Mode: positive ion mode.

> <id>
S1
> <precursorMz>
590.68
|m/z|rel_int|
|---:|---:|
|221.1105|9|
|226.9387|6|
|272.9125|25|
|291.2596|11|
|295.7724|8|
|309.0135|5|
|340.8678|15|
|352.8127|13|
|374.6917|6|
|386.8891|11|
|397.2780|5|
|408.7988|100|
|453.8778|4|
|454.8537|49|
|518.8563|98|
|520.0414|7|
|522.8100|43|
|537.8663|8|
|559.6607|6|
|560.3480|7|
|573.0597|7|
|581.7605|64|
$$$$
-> Likely inorganic or metal-containing ion. Retention 43.6 min.

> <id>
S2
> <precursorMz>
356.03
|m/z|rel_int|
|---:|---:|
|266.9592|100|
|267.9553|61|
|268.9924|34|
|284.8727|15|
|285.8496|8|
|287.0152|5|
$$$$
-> Likely inorganic or metal-containing ion. Retention 43.7 min.

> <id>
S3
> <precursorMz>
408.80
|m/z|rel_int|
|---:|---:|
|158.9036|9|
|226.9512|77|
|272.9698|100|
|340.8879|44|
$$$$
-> Likely inorganic or metal-containing ion. Retention 43.7 min.

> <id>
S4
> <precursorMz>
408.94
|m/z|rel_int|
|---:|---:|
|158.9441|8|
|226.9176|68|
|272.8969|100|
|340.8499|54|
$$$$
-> Likely inorganic or metal-containing ion. Retention 43.7 min.

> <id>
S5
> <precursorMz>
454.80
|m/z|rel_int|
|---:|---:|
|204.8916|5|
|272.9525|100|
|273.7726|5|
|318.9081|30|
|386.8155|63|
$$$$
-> Likely inorganic or metal-containing ion. Retention 43.7 min.

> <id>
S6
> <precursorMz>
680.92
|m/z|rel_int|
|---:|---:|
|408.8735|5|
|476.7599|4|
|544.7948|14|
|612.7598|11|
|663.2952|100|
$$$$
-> Likely inorganic or metal-containing ion. Retention 43.7 min.

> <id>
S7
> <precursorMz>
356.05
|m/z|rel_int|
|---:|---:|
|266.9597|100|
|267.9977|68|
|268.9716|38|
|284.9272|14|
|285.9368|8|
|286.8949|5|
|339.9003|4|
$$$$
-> Likely inorganic or metal-containing ion. Retention 43.8 min.

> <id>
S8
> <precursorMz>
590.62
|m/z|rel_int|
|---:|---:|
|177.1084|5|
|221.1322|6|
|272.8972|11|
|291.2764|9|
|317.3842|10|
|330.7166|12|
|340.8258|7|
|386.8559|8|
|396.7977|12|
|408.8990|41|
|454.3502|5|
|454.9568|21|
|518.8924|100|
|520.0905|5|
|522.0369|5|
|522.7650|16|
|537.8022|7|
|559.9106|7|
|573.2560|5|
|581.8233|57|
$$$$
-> Likely inorganic or metal-containing ion. Retention 43.8 min.

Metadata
Study organism: Uncultured marine microbial community
MS platform: LTQ
Sample metadata: extract: intact polar lipids; material: marine particulate organic matter; setting: water column depth 140 m; method: positive ionization, LTQ
Title: Intact Polar Lipids from Marine Particulate Org Surface
Repository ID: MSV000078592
